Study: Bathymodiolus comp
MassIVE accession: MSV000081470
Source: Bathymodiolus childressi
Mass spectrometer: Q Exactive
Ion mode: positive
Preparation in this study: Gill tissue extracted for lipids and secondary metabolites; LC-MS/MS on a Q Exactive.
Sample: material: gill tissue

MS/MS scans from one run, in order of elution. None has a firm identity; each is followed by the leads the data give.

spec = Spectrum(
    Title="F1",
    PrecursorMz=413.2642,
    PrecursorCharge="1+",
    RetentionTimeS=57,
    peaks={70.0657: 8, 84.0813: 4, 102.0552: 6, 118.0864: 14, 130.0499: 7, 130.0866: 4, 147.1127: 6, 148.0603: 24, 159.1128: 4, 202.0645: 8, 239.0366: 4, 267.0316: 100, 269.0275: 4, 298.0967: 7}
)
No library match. Formula: undetermined. Low-mass fragments fit 147.1127 C6H15N2O2+, 130.0499 C5H8NO3+, 118.0864 C5H12NO2+, 102.0552 C4H8NO2+, 70.0657 C4H8N+.

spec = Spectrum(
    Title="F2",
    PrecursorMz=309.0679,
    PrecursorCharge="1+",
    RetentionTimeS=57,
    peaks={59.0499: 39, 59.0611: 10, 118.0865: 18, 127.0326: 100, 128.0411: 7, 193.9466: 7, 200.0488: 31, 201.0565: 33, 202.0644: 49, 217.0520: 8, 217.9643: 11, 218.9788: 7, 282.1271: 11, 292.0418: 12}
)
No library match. Formula: undetermined. Neutral losses: NH3 to 292.0418. Low-mass fragments fit 118.0865 C5H12NO2+.

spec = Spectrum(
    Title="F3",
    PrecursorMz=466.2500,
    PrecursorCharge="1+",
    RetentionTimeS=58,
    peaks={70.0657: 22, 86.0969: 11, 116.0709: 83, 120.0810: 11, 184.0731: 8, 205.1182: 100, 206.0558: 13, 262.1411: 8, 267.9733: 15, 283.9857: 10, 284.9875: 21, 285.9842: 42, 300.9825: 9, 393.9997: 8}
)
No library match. Formula: undetermined. Low-mass fragments fit 120.0810 C8H10N+, 116.0709 C5H10NO2+, 86.0969 C5H12N+, 70.0657 C4H8N+.

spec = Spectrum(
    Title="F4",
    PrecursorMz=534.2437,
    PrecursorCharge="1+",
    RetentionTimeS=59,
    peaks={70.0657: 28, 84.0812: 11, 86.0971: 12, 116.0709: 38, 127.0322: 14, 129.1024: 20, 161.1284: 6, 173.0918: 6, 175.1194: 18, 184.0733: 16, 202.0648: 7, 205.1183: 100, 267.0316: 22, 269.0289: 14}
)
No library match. Formula: undetermined. Low-mass fragments fit 161.1284 C7H17N2O2+, 129.1024 C6H13N2O+, 116.0709 C5H10NO2+, 86.0971 C5H12N+, 84.0812 C5H10N+, 70.0657 C4H8N+.

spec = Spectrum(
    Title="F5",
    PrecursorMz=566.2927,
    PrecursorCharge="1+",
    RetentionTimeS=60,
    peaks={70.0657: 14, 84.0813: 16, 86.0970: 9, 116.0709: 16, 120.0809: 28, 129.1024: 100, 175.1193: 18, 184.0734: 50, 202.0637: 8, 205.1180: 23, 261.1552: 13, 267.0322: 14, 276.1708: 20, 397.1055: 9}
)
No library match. Formula: undetermined. Low-mass fragments fit 129.1024 C6H13N2O+, 120.0809 C8H10N+, 116.0709 C5H10NO2+, 86.0970 C5H12N+, 84.0813 C5H10N+, 70.0657 C4H8N+.

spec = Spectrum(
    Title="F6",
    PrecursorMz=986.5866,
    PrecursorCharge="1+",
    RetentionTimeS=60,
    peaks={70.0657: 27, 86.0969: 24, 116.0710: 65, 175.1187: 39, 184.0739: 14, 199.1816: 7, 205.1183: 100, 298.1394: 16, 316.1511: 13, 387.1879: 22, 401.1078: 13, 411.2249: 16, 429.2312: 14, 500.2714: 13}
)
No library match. Formula: undetermined. Low-mass fragments fit 116.0710 C5H10NO2+, 86.0969 C5H12N+, 70.0657 C4H8N+.

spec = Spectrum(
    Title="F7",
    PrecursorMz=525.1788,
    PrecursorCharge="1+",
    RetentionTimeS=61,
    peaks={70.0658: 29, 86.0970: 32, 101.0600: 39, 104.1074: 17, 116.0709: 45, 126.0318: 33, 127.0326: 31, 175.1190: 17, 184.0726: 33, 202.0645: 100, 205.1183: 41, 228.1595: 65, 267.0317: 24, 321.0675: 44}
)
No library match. Formula: undetermined. Low-mass fragments fit 116.0709 C5H10NO2+, 104.1074 C5H14NO+, 101.0600 C5H9O2+, 86.0970 C5H12N+, 70.0658 C4H8N+.

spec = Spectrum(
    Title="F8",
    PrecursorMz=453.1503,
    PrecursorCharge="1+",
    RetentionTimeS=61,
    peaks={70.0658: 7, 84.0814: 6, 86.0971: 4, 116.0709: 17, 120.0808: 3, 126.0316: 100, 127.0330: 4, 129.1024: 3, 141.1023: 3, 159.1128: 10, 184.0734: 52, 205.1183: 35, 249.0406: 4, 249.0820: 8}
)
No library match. Formula: undetermined. Low-mass fragments fit 159.1128 C7H15N2O2+, 116.0709 C5H10NO2+, 84.0814 C5H10N+, 70.0658 C4H8N+.

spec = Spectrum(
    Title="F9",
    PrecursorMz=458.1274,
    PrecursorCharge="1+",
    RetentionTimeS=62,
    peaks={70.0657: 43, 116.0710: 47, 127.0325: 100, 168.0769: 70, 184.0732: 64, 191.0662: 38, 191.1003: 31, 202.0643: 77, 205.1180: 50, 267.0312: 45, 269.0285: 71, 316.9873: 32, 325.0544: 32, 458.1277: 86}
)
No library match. Formula: undetermined. Low-mass fragments fit 168.0769 C7H10N3O2+, 116.0710 C5H10NO2+, 70.0657 C4H8N+.

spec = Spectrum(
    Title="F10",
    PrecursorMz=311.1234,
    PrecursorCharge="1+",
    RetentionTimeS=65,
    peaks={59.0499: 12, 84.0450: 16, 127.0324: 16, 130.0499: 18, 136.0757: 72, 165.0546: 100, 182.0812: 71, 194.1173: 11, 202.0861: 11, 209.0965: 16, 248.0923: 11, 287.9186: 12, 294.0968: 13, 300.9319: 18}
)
[M+H]+ of C14H18N2O6; probably Glutamyltyrosine, NC(CCC(=O)NC(Cc1ccc(O)cc1)C(=O)O)C(=O)O or a near isomer. Likely class: Carboxylic acids and derivatives. Confidence 0.89.
Chance of each structure for C14H18N2O6 [M+H]+: Glutamyltyrosine, NC(CCC(=O)NC(Cc1ccc(O)cc1)C(=O)O)C(=O)O 0.33; NC(=O)CCC(NC(Cc1ccc(O)cc1)C(=O)O)C(=O)O 0.10; other 0.57
Peak assignments: 59.0499: C3H7O+; 84.0450: C4H6NO+; 130.0499: C5H8NO3+; 136.0757: C8H10NO+; 165.0546: C9H9O3+; 182.0812: C9H12NO3+; 194.1173: C11H16NO2+; 202.0861: C12H12NO2+; 248.0923: C13H14NO4+ (loss of CH5NO2)

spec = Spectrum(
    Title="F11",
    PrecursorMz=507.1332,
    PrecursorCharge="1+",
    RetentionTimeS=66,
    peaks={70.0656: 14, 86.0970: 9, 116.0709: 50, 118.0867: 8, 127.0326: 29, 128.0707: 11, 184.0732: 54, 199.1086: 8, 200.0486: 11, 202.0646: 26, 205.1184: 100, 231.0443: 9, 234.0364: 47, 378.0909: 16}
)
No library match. Formula: undetermined. Neutral losses: C5H7NO3 to 378.0909. Low-mass fragments fit 128.0707 C6H10NO2+, 118.0867 C5H12NO2+, 116.0709 C5H10NO2+, 86.0970 C5H12N+, 70.0656 C4H8N+.

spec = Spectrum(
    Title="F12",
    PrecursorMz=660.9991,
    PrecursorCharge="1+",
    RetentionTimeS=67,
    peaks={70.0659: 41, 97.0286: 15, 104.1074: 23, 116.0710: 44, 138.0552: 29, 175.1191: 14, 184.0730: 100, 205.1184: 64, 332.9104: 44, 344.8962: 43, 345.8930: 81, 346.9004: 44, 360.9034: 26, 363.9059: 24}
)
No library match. Formula: undetermined. Low-mass fragments fit 138.0552 C7H8NO2+, 116.0710 C5H10NO2+, 104.1074 C5H14NO+, 97.0286 C5H5O2+, 70.0659 C4H8N+.

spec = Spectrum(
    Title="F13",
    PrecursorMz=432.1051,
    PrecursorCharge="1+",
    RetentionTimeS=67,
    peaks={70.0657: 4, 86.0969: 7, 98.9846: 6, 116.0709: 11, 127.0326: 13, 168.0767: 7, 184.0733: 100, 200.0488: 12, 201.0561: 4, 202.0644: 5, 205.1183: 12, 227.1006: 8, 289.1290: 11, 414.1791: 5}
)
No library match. Formula: undetermined. Low-mass fragments fit 168.0767 C7H10N3O2+, 116.0709 C5H10NO2+, 86.0969 C5H12N+.

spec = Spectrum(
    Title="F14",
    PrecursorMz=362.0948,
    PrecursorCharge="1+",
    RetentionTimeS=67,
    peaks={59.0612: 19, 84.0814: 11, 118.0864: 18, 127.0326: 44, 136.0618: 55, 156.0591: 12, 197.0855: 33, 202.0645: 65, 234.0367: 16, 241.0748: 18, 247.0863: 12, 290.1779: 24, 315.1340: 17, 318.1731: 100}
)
Ion formula probably C12H20N5O4S2+. Another ion of the same compound would help confirm this. Confidence 0.88.
Peak assignments: 59.0612: C2H7N2+; 84.0814: C5H10N+; 118.0864: C5H12NO2+; 127.0326: C5H7N2S+; 156.0591: C6H10N3S+; 202.0645: C7H12N3O2S+; 234.0367: C7H12N3O2S2+; 247.0863: C8H15N4O3S+

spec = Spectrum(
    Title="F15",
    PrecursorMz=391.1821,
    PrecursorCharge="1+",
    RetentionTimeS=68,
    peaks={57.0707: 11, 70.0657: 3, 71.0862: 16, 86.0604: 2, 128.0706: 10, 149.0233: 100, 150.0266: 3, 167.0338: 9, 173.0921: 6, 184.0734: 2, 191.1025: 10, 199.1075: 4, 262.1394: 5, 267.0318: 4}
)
[M+H]+ of C15H26N4O8; a weak lead is alanyl-gamma-glutamyl-meso-diaminopimelic acid, CC(N)C(=O)NC(CCC(=O)NC(CCCC(N)C(=O)O)C(=O)O)C(=O)O or something close to it. A better scan would help confirm this. Confidence 0.50.
Chance of each structure for C15H26N4O8 [M+H]+: alanyl-gamma-glutamyl-meso-diaminopimelic acid, CC(N)C(=O)NC(CCC(=O)NC(CCCC(N)C(=O)O)C(=O)O)C(=O)O 0.50; CC(N)C(=O)NC(CCC(=O)O)C(=O)NC(CCCC(N)C(=O)O)C(=O)O 0.04; other 0.46
Peak assignments: 57.0707: C4H9+; 71.0862: C5H11+; 128.0706: C6H10NO2+; 149.0233: C8H5O3+; 167.0338: C8H7O4+; 173.0921: C7H13N2O3+; 191.1025: C7H15N2O4+; 199.1075: C9H15N2O3+

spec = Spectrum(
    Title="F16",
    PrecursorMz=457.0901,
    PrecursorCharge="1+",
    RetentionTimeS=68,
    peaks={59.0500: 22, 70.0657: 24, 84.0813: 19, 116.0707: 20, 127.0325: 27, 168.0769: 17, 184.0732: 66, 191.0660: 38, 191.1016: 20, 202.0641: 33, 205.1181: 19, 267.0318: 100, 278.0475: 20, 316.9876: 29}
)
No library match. Formula: undetermined. Low-mass fragments fit 168.0769 C7H10N3O2+, 116.0707 C5H10NO2+, 84.0813 C5H10N+, 70.0657 C4H8N+.

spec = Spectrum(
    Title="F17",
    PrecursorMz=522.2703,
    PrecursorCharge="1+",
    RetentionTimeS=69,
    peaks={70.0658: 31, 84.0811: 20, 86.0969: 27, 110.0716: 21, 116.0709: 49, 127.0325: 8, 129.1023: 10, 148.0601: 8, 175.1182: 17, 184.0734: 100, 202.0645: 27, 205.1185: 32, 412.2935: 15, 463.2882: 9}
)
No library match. Formula: undetermined. Low-mass fragments fit 129.1023 C6H13N2O+, 116.0709 C5H10NO2+, 110.0716 C5H8N3+, 86.0969 C5H12N+, 84.0811 C5H10N+, 70.0658 C4H8N+.

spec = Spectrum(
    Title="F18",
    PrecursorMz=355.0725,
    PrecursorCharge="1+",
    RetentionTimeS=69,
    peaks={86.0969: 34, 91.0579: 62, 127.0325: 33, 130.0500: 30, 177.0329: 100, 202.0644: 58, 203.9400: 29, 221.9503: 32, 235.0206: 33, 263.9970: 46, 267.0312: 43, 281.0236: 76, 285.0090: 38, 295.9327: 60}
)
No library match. Formula: undetermined. Low-mass fragments fit 130.0500 C5H8NO3+, 86.0969 C5H12N+.

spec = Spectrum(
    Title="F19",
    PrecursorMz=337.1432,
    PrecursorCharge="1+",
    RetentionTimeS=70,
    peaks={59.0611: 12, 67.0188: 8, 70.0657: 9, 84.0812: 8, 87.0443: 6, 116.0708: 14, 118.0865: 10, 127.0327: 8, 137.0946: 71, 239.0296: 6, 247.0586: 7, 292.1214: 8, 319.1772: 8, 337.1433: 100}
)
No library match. Formula: undetermined. Low-mass fragments fit 118.0865 C5H12NO2+, 116.0708 C5H10NO2+, 87.0443 C4H7O2+, 84.0812 C5H10N+, 70.0657 C4H8N+, 59.0611 C2H7N2+.

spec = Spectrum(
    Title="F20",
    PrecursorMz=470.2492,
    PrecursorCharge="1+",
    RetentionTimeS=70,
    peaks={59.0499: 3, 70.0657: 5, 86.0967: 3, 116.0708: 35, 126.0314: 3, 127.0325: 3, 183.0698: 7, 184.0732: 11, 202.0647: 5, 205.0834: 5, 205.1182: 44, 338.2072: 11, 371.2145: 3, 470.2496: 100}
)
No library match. Formula: undetermined. Neutral losses: C5H8O4 to 338.2072. Low-mass fragments fit 116.0708 C5H10NO2+, 86.0967 C5H12N+, 70.0657 C4H8N+.

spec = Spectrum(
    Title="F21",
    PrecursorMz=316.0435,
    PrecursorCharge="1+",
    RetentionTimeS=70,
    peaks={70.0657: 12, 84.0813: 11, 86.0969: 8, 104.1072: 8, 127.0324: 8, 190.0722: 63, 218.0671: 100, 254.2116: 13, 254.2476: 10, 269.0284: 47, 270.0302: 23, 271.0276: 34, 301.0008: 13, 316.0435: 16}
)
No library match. Formula: undetermined. Neutral losses: H3PO4 to 218.0671. Low-mass fragments fit 104.1072 C5H14NO+, 86.0969 C5H12N+, 84.0813 C5H10N+, 70.0657 C4H8N+.

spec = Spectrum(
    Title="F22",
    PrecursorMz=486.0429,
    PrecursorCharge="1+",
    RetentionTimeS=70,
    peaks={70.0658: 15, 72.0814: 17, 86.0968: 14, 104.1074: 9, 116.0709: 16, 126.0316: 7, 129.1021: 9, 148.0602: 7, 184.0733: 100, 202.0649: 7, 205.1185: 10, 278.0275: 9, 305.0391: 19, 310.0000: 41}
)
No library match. Formula: undetermined. Low-mass fragments fit 116.0709 C5H10NO2+, 104.1074 C5H14NO+, 86.0968 C5H12N+, 72.0814 C4H10N+, 70.0658 C4H8N+.

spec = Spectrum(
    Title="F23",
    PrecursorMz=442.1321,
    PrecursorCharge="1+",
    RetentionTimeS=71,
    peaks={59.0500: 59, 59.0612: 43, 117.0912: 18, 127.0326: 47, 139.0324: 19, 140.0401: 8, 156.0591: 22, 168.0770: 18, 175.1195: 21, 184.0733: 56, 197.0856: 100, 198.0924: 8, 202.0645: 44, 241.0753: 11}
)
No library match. Formula: undetermined. Low-mass fragments fit 168.0770 C7H10N3O2+, 117.0912 C6H13O2+.

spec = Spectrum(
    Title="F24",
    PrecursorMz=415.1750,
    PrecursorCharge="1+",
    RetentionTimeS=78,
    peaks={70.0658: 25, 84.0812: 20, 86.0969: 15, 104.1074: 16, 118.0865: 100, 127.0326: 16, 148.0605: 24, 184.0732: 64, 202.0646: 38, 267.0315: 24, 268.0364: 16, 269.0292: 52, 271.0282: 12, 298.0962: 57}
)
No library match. Formula: undetermined. Low-mass fragments fit 118.0865 C5H12NO2+, 104.1074 C5H14NO+, 86.0969 C5H12N+, 84.0812 C5H10N+, 70.0658 C4H8N+.

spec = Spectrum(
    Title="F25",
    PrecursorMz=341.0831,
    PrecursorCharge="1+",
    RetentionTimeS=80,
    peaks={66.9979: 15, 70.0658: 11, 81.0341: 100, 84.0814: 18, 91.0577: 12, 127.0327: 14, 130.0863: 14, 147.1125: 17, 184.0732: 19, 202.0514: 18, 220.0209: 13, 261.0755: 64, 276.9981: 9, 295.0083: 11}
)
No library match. Formula: undetermined. Low-mass fragments fit 130.0863 C6H12NO2+, 84.0814 C5H10N+, 81.0341 C5H5O+, 70.0658 C4H8N+.

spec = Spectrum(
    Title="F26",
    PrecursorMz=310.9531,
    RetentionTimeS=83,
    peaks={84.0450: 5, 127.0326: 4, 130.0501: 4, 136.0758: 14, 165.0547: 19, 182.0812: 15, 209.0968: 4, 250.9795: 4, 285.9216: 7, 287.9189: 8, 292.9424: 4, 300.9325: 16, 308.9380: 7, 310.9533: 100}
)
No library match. Formula: undetermined. Neutral losses: H2O to 292.9424. Low-mass fragments fit 84.0450 C4H6NO+.

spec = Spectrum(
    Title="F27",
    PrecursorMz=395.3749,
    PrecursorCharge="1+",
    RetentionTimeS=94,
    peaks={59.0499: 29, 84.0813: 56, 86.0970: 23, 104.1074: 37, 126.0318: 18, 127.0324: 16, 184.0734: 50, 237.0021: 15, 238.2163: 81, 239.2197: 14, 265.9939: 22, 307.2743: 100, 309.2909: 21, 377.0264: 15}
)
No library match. Formula: undetermined. Low-mass fragments fit 104.1074 C5H14NO+, 86.0970 C5H12N+, 84.0813 C5H10N+.

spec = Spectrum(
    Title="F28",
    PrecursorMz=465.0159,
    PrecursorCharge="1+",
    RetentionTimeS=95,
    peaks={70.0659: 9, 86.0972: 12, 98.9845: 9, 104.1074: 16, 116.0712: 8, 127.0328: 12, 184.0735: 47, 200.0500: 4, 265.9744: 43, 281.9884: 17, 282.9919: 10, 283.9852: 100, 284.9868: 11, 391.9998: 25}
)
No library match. Formula: undetermined. Low-mass fragments fit 116.0712 C5H10NO2+, 104.1074 C5H14NO+, 86.0972 C5H12N+.

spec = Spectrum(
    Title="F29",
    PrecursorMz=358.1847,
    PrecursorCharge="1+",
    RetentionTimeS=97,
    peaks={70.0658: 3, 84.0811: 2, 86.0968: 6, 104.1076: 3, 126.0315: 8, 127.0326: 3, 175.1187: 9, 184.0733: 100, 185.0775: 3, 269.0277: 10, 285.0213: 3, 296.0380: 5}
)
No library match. Candidate ion formulas, none certain: C17H28NO7+ (49% of fragment height). Low-mass fragments fit 86.0968 C5H12N+.
